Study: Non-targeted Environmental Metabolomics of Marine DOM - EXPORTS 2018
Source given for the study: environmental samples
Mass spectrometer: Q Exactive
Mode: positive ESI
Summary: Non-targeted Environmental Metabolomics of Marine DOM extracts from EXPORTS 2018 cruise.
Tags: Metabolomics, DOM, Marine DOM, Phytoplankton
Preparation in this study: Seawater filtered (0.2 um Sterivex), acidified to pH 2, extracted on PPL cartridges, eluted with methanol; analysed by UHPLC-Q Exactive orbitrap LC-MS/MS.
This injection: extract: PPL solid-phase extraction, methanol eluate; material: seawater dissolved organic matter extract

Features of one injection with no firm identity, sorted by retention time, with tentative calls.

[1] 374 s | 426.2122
mz:107.0858, height:1484, ann:C8H11+
mz:243.1380, height:1479, ann:C16H19O2+
mz:267.1383, height:1558, ann:C18H19O2+
mz:281.1541, height:1710, ann:C19H21O2+
mz:285.1489, height:2369, ann:C18H21O3+
mz:299.1642, height:2861, ann:C19H23O3+
mz:313.1439, height:2279, ann:C19H21O4+
mz:317.1751, height:2430, ann:C19H25O4+
mz:327.1595, height:4102, ann:C20H23O4+
mz:331.1544, height:3020, ann:C19H23O5+
mz:345.1324, height:1687, ann:C19H21O6+
mz:345.1703, height:6436, ann:C20H25O5+
mz:355.1539, height:2145, ann:C21H23O5+
mz:363.1428, height:2040
mz:363.1812, height:4043, ann:C20H27O6+
mz:373.1648, height:6069, ann:C21H25O6+
mz:377.1618, height:1565
mz:385.1648, height:1816
mz:391.1370, height:2235
mz:391.1775, height:10000
mz:409.1472, height:2341
mz:409.1926, height:4468
Call: Ion C21H32NO8+, likely [M+NH4]+ of C21H28O8; structure open. (p = 0.96)

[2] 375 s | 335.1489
mz:114.0915, height:3875
mz:157.1011, height:982, ann:C12H13+
mz:159.1170, height:1011, ann:C12H15+
mz:171.1167, height:929, ann:C13H15+
mz:187.1116, height:918, ann:C13H15O+
mz:215.1071, height:903, ann:C14H15O2+
mz:215.1437, height:1111, ann:C15H19O+
mz:225.1282, height:1064, ann:C16H17O+
mz:229.1226, height:1753, ann:C15H17O2+
mz:243.1381, height:1815, ann:C16H19O2+
mz:245.1541, height:1085, ann:C16H21O2+
mz:257.1174, height:847, ann:C16H17O3+
mz:271.1330, height:2405, ann:C17H19O3+
mz:271.1689, height:1417
mz:275.1287, height:1017, ann:C16H19O4+
mz:289.1439, height:3694, ann:C17H21O4+
mz:289.1794, height:854
mz:299.1279, height:1335, ann:C18H19O4+
mz:299.1644, height:1429
mz:317.1385, height:3223, ann:C18H21O5+
mz:317.1750, height:1906
mz:335.1475, height:10000, ann:C18H23O6+ precursor
Call: Ion C18H23O6+, likely [M+H]+ of C18H22O6; structure open. (p = 0.73)

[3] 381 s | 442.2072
mz:109.0650, height:3132, ann:C7H9O+
mz:287.1273, height:2991
mz:301.1432, height:3074, ann:C18H21O4+
mz:315.1596, height:3254, ann:C19H23O4+
mz:329.1375, height:3596
mz:333.1685, height:3062
mz:343.1582, height:3733
mz:343.1853, height:3665
mz:347.1486, height:4480, ann:C19H23O6+
mz:361.1641, height:7856, ann:C20H25O6+
mz:365.1586, height:4048, ann:C19H25O7+
mz:375.1425, height:3560
mz:379.1764, height:5513, ann:C20H27O7+
mz:389.1538, height:5889
mz:389.2047, height:4858, ann:C18H31NO8+•
mz:393.1547, height:4080, ann:C20H25O8+
mz:401.1573, height:4226
mz:407.1660, height:10000
mz:407.2091, height:4277
mz:424.2856, height:6001
mz:425.1802, height:4788, ann:C21H29O9+
mz:442.2067, height:3430, ann:C21H32NO9+ precursor
Call: Composition C21H32NO9+; not identified further. (p = 1.00)

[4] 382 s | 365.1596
mz:119.0854, height:1383, ann:C9H11+
mz:145.1009, height:1300, ann:C11H13+
mz:157.1012, height:1271, ann:C12H13+
mz:171.1166, height:1613, ann:C13H15+
mz:203.1065, height:1320, ann:C13H15O2+
mz:213.1275, height:1427, ann:C15H17O+
mz:241.1222, height:1617, ann:C16H17O2+
mz:255.1382, height:1678, ann:C17H19O2+
mz:259.1330, height:1490, ann:C16H19O3+
mz:273.1490, height:1636, ann:C17H21O3+
mz:283.1331, height:1533, ann:C18H19O3+
mz:283.1694, height:1796
mz:287.1279, height:1930, ann:C17H19O4+
mz:301.1433, height:2998, ann:C18H21O4+
mz:301.1797, height:2012
mz:305.1384, height:1338, ann:C17H21O5+
mz:319.1543, height:2656, ann:C18H23O5+
mz:329.1381, height:2228, ann:C19H21O5+
mz:329.1750, height:1962
mz:347.1488, height:3025, ann:C19H23O6+
mz:347.1859, height:2830
mz:365.1582, height:10000, ann:C19H25O7+ precursor
Call: Ion C19H25O7+, likely [M+H]+ of C19H24O7; structure open. (p = 0.88)

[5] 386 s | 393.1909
mz:107.0856, height:1728, ann:C8H11+
mz:119.0856, height:1717, ann:C9H11+
mz:171.1167, height:1839, ann:C13H15+
mz:173.0965, height:1923, ann:C12H13O+
mz:187.1118, height:1776, ann:C13H15O+
mz:255.1375, height:1713, ann:C17H19O2+
mz:269.1525, height:2312
mz:283.1329, height:2143, ann:C18H19O3+
mz:283.1682, height:1750
mz:301.1434, height:2023, ann:C18H21O4+
mz:311.1277, height:1754, ann:C19H19O4+
mz:311.1644, height:2775, ann:C20H23O3+
mz:315.1597, height:1895, ann:C19H23O4+
mz:329.1381, height:2618, ann:C19H21O5+
mz:329.1745, height:3373, ann:C20H25O4+
mz:347.1484, height:2526, ann:C19H23O6+
mz:347.1870, height:2014
mz:357.1331, height:1936
mz:357.1697, height:3491, ann:C21H25O5+
mz:375.1432, height:3649
mz:375.1815, height:4590
mz:393.1915, height:10000, ann:C21H29O7+ precursor
Call: Ion C21H29O7+, likely [M+H]+ of C21H28O7; structure open. (p = 0.85)

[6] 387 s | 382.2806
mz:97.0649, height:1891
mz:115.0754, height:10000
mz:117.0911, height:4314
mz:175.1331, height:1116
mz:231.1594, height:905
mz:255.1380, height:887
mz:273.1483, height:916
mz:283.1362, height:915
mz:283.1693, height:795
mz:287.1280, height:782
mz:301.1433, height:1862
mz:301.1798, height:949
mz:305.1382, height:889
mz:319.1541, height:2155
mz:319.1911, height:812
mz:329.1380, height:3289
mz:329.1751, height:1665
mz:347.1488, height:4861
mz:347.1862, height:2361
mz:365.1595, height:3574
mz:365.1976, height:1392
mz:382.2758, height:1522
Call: Ion C18H40NO7+, likely [M+NH4]+ of C18H36O7; structure open. Some main peaks are unassigned, so the spectrum may be mixed.

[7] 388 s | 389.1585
mz:109.0647, height:384, ann:C7H9O+
mz:119.0856, height:452, ann:C9H11+
mz:135.0807, height:346, ann:C9H11O+
mz:159.1169, height:350, ann:C12H15+
mz:171.1170, height:363, ann:C13H15+
mz:173.0962, height:343, ann:C12H13O+
mz:187.1118, height:339, ann:C13H15O+
mz:255.1389, height:420, ann:C17H19O2+
mz:269.1542, height:326, ann:C18H21O2+
mz:283.1326, height:349, ann:C18H19O3+
mz:283.1692, height:347
mz:297.1487, height:364, ann:C19H21O3+
mz:325.1467, height:567
mz:325.1779, height:608
mz:327.1580, height:335
mz:343.1539, height:550
mz:343.1929, height:543
mz:345.1668, height:343, ann:C18H26NaO5+
mz:353.1767, height:601
mz:371.1483, height:1149
mz:371.1862, height:830
mz:389.1574, height:10000, ann:C19H26NaO7+ precursor
Call: Best ion formula, uncertain: C19H26NaO7+. This scan alone may not settle the call. (p = 0.70)

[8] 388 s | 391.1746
mz:107.0857, height:608, ann:C8H11+
mz:119.0856, height:753, ann:C9H11+
mz:149.0235, height:6509, ann:C8H5O3+
mz:161.0963, height:571, ann:C11H13O+
mz:167.0338, height:664, ann:C8H7O4+
mz:171.1170, height:607, ann:C13H15+
mz:239.1430, height:573, ann:C17H19O+
mz:267.1382, height:692, ann:C18H19O2+
mz:281.1536, height:706, ann:C19H21O2+
mz:285.1490, height:685, ann:C18H21O3+
mz:299.1644, height:804, ann:C19H23O3+
mz:309.1489, height:835, ann:C20H21O3+
mz:313.1431, height:764, ann:C19H21O4+
mz:327.1593, height:1478, ann:C20H23O4+
mz:327.1952, height:616
mz:331.1542, height:626, ann:C19H23O5+
mz:345.1696, height:1012, ann:C20H25O5+
mz:355.1536, height:1043, ann:C21H23O5+
mz:355.1921, height:604
mz:373.1642, height:2167, ann:C21H25O6+
mz:373.2027, height:727
mz:391.1738, height:10000, ann:C21H27O7+ precursor
Call: Ion C21H27O7+, likely [M+H]+ of C21H26O7; structure open. (p = 0.80)

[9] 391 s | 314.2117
mz:95.0856, height:110
mz:146.0962, height:199, ann:C10H12N+
mz:187.1352, height:191
mz:191.1068, height:185, ann:C12H15O2+
mz:200.1434, height:1429, ann:C14H18N+
mz:205.1227, height:166
mz:214.1587, height:428, ann:C15H20N+
mz:215.1671, height:4412, ann:C15H21N+•
mz:219.1012, height:210
mz:233.1180, height:196
mz:233.1539, height:171
mz:237.1123, height:221
mz:251.1281, height:500
mz:261.1129, height:147
mz:261.1500, height:180
mz:265.1070, height:228
mz:279.1228, height:495
mz:279.1585, height:407
mz:296.2010, height:120
mz:297.1333, height:506
mz:297.1693, height:215
mz:314.2118, height:10000, ann:C20H28NO2+ precursor
Call: Ion C20H28NO2+, likely [M+H]+ of C20H27NO2; structure open. (p = 0.72)

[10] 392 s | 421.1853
mz:105.0699, height:660, ann:C8H9+
mz:107.0858, height:710, ann:C8H11+
mz:109.0650, height:685, ann:C7H9O+
mz:133.1013, height:688, ann:C10H13+
mz:135.0806, height:665, ann:C9H11O+
mz:157.1014, height:652, ann:C12H13+
mz:161.0958, height:667, ann:C11H13O+
mz:297.1487, height:879, ann:C19H21O3+
mz:311.1642, height:950, ann:C20H23O3+
mz:325.1425, height:814
mz:329.1741, height:774, ann:C20H25O4+
mz:339.1591, height:1135, ann:C21H23O4+
mz:343.1536, height:839, ann:C20H23O5+
mz:357.1690, height:1384, ann:C21H25O5+
mz:357.2078, height:671
mz:359.1844, height:698, ann:C21H27O5+
mz:375.1809, height:804, ann:C21H27O6+
mz:385.1613, height:1281
mz:385.2022, height:794
mz:389.1609, height:648
mz:403.1743, height:2277, ann:C22H27O7+
mz:421.1838, height:10000, ann:C22H29O8+ precursor
Call: Ion C22H29O8+, likely [M+H]+ of C22H28O8; structure open. (p = 0.86).
Candidates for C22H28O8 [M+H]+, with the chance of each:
  CC1CC12C(=O)C1=C(C(=O)C2O)C2(C)CCCC(C)(CC(=O)O)C2C(O)C1OC=O (10%)
  none of these (90%)

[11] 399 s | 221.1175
mz:85.0285, height:693, ann:C4H5O2+
mz:101.0234, height:527, ann:C4H5O3+
mz:105.0699, height:526, ann:C8H9+
mz:107.0856, height:356, ann:C8H11+
mz:119.0856, height:1387, ann:C9H11+
mz:121.0285, height:2350, ann:C7H5O2+
mz:121.1012, height:417, ann:C9H13+
mz:133.1012, height:927, ann:C10H13+
mz:137.0962, height:569, ann:C9H13O+
mz:145.1012, height:841, ann:C11H13+
mz:147.0805, height:570, ann:C10H11O+
mz:147.1168, height:491, ann:C11H15+
mz:157.1012, height:789, ann:C12H13+
mz:161.0962, height:3320, ann:C11H13O+
mz:163.0753, height:531, ann:C10H11O2+
mz:165.0548, height:1003, ann:C9H9O3+
mz:175.1118, height:1555, ann:C12H15O+
mz:179.1070, height:523, ann:C11H15O2+
mz:180.0963, height:1464
mz:189.0546, height:4771
mz:203.1067, height:3845, ann:C13H15O2+
mz:221.1174, height:10000, ann:C13H17O3+ precursor
Call: Ion C13H17O3+, likely [M+H]+ of C13H16O3; structure open. (p = 0.82)

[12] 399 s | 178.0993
mz:79.0544, height:353, ann:C6H7+
mz:81.0701, height:435, ann:C6H9+
mz:83.0493, height:213
mz:83.0857, height:4294, ann:C6H11+
mz:84.0809, height:138
mz:86.0601, height:904, ann:C4H8NO+
mz:88.0757, height:170
mz:97.1012, height:6201, ann:C7H13+
mz:100.0757, height:687, ann:C5H10NO+
mz:100.1121, height:920, ann:C6H14N+
mz:107.0855, height:990
mz:124.1120, height:226
mz:125.0961, height:3127
mz:142.1227, height:931, ann:C8H16NO+
mz:178.0993, height:10000, ann:C8H17ClNO+ precursor
Call: Tentatively 8-chlorooctanamide, NC(=O)CCCCCCCCl (C8H16ClNO, [M+H]+). (p = 0.64).
Candidates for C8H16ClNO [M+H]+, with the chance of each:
  8-chlorooctanamide, NC(=O)CCCCCCCCl (64%)
  none of these (36%)

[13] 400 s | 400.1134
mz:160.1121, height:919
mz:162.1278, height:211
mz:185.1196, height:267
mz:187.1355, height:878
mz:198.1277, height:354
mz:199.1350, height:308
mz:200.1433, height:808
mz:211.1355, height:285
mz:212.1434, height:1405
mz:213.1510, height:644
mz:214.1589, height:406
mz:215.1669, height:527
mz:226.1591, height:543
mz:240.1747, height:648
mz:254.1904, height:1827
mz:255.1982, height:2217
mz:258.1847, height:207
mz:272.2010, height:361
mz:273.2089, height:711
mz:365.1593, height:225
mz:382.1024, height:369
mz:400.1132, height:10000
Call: Neutral losses: H2O to 382.1024. Low-mass fragments fit 162.1278 C11H16N+, 160.1121 C11H14N+.

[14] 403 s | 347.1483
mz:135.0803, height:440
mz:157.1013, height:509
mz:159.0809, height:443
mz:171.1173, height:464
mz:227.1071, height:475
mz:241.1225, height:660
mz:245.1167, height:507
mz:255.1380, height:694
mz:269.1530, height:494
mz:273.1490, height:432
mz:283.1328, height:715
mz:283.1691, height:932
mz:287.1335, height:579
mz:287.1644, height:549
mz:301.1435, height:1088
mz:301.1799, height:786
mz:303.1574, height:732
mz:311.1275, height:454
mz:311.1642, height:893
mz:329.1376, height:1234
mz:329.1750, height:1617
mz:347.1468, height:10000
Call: Neutral losses: H2O to 329.1376, CO2 to 303.1574, CH2O2 to 301.1435, CH2O2 + H2O to 283.1328. Low-mass fragments fit 171.1173 C13H15+, 157.1013 C12H13+, 135.0803 C9H11O+.

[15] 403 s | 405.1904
mz:95.0855, height:769, ann:C7H11+
mz:107.0856, height:739, ann:C8H11+
mz:109.0649, height:763, ann:C7H9O+
mz:114.0915, height:758
mz:119.0853, height:806, ann:C9H11+
mz:157.1012, height:735, ann:C12H13+
mz:173.0962, height:783, ann:C12H13O+
mz:183.1170, height:914, ann:C14H15+
mz:239.1428, height:740, ann:C17H19O+
mz:274.0262, height:785
mz:281.1539, height:970, ann:C19H21O2+
mz:295.1698, height:978, ann:C20H23O2+
mz:299.1639, height:758, ann:C19H23O3+
mz:323.1634, height:1006, ann:C21H23O3+
mz:327.1582, height:835
mz:341.1745, height:1732, ann:C21H25O4+
mz:359.1880, height:1200
mz:369.1661, height:1332
mz:373.1240, height:799
mz:387.1412, height:851
mz:387.1819, height:2443
mz:405.1896, height:10000, ann:C22H29O7+ precursor
Call: Ion C22H29O7+, likely [M+H]+ of C22H28O7; structure open. (p = 0.82)

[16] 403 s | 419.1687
mz:109.0648, height:675, ann:C7H9O+
mz:119.0856, height:479, ann:C9H11+
mz:123.0801, height:620
mz:137.0584, height:553
mz:151.0747, height:461, ann:C9H11O2+
mz:157.1012, height:476, ann:C12H13+
mz:197.1327, height:499, ann:C15H17+
mz:253.1216, height:478, ann:C17H17O2+
mz:281.1531, height:497, ann:C19H21O2+
mz:309.1486, height:561, ann:C20H21O3+
mz:327.1592, height:467, ann:C20H23O4+
mz:337.1795, height:685
mz:341.1755, height:524, ann:C21H25O4+
mz:355.1549, height:626, ann:C21H23O5+
mz:355.1920, height:718
mz:373.1643, height:890, ann:C21H25O6+
mz:375.1798, height:581, ann:C21H27O6+
mz:383.1883, height:745
mz:387.1433, height:524, ann:C21H23O7+
mz:401.1520, height:1051
mz:401.2041, height:842
mz:419.1678, height:10000, ann:C22H27O8+ precursor
Call: Best ion formula, uncertain: C22H27O8+. This scan alone may not settle the call. (p = 0.77)

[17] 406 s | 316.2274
mz:91.0544, height:107, ann:C7H7+
mz:109.0649, height:126, ann:C7H9O+
mz:113.0596, height:163, ann:C6H9O2+
mz:169.0859, height:105
mz:176.1436, height:264, ann:C12H18N+
mz:193.1227, height:117, ann:C12H17O2+
mz:202.1590, height:1704, ann:C14H20N+
mz:203.1069, height:108, ann:C13H15O2+
mz:214.1589, height:220, ann:C15H20N+
mz:216.1750, height:357, ann:C15H22N+
mz:217.1827, height:1979, ann:C15H23N+•
mz:221.1182, height:175
mz:235.1329, height:229
mz:249.1123, height:99
mz:253.1433, height:263
mz:263.1273, height:125
mz:267.1234, height:161
mz:275.1258, height:100
mz:281.1386, height:312
mz:281.1746, height:110
mz:299.1475, height:231
mz:316.2274, height:10000, ann:C20H30NO2+ precursor
Call: Ion C20H30NO2+, likely [M+H]+ of C20H29NO2; structure open. (p = 0.85)

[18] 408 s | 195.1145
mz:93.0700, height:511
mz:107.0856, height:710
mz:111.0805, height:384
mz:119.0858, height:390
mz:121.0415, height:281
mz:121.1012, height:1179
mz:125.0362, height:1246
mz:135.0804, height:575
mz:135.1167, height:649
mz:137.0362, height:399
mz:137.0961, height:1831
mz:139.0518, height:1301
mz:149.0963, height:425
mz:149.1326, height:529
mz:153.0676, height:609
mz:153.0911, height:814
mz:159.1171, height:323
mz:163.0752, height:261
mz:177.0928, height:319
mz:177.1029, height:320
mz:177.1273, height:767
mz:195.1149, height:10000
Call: Composition C8H20O3P+; not identified further.

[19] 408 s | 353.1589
mz:107.0856, height:980, ann:C8H11+
mz:119.0857, height:1208, ann:C9H11+
mz:145.1013, height:1029, ann:C11H13+
mz:157.1009, height:925, ann:C12H13+
mz:171.1166, height:1161, ann:C13H15+
mz:173.0957, height:1088, ann:C12H13O+
mz:173.1326, height:1046, ann:C13H17+
mz:229.1227, height:1191, ann:C15H17O2+
mz:243.1387, height:1035, ann:C16H19O2+
mz:271.1335, height:1078, ann:C17H19O3+
mz:271.1685, height:927
mz:275.1273, height:1145, ann:C16H19O4+
mz:289.1429, height:1917, ann:C17H21O4+
mz:289.1790, height:1372
mz:293.1369, height:1039
mz:307.1532, height:1326, ann:C17H23O5+
mz:317.1376, height:1439, ann:C18H21O5+
mz:317.1743, height:1395
mz:335.1480, height:1646
mz:335.1847, height:1458
mz:336.1508, height:1322
mz:353.1582, height:10000, ann:C18H25O7+ precursor
Call: Ion C18H25O7+, likely [M+H]+ of C18H24O7; structure open. (p = 0.87)

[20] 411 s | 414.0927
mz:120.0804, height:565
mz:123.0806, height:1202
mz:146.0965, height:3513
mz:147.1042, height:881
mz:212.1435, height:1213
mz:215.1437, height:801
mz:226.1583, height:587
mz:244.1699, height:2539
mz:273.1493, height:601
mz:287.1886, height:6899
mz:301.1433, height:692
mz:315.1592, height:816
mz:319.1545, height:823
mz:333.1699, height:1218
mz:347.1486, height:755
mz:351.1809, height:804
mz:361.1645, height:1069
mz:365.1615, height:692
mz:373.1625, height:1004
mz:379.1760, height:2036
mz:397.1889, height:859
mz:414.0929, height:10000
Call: Low-mass fragments fit 146.0965 C10H12N+, 120.0804 C8H10N+.

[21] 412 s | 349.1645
mz:81.0700, height:2074, ann:C6H9+
mz:93.0699, height:1598, ann:C7H9+
mz:107.0856, height:1226, ann:C8H11+
mz:119.0855, height:1345, ann:C9H11+
mz:133.1011, height:1278, ann:C10H13+
mz:171.1169, height:1329, ann:C13H15+
mz:177.0907, height:2117, ann:C11H13O2+
mz:197.1325, height:1222, ann:C15H17+
mz:229.1229, height:1406, ann:C15H17O2+
mz:243.1380, height:1967, ann:C16H19O2+
mz:257.1535, height:2249, ann:C17H21O2+
mz:267.1379, height:1202, ann:C18H19O2+
mz:271.1328, height:1442, ann:C17H19O3+
mz:285.1485, height:2957, ann:C18H21O3+
mz:285.1846, height:1462
mz:289.1433, height:1197, ann:C17H21O4+
mz:303.1591, height:2930, ann:C18H23O4+
mz:313.1429, height:1964, ann:C19H21O4+
mz:313.1799, height:2141
mz:331.1537, height:4277, ann:C19H23O5+
mz:331.1904, height:3254
mz:349.1632, height:10000, ann:C19H25O6+ precursor
Call: Ion C19H25O6+, likely [M+H]+ of C19H24O6; structure open. (p = 0.86)

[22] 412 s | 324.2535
mz:88.0759, height:278
mz:106.0863, height:3569, ann:C4H12NO2+
mz:109.1012, height:475, ann:C8H13+
mz:121.1013, height:1329, ann:C9H13+
mz:133.1013, height:227
mz:141.0547, height:291
mz:151.0388, height:577, ann:C8H7O3+
mz:157.1011, height:250
mz:173.1325, height:233
mz:203.1426, height:411
mz:215.1429, height:603
mz:217.1592, height:405
mz:219.1746, height:10000, ann:C15H23O+
mz:243.1381, height:938
mz:261.1487, height:4819
mz:271.1333, height:408
mz:271.1689, height:233
mz:289.1436, height:1249
mz:289.1794, height:609
mz:306.1747, height:307
mz:307.1186, height:336
mz:307.1540, height:5166
Call: Tentatively 4-[[bis(2-hydroxyethyl)amino]methyl]-2,6-ditert-butylphenol, CC(C)(C)c1cc(CN(CCO)CCO)cc(C(C)(C)C)c1O or a related isomer (C19H33NO3, [M+H]+). (p = 0.51).
Candidates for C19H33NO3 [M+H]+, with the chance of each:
  4-[[bis(2-hydroxyethyl)amino]methyl]-2,6-ditert-butylphenol, CC(C)(C)c1cc(CN(CCO)CCO)cc(C(C)(C)C)c1O (23%)
  none of these (77%)
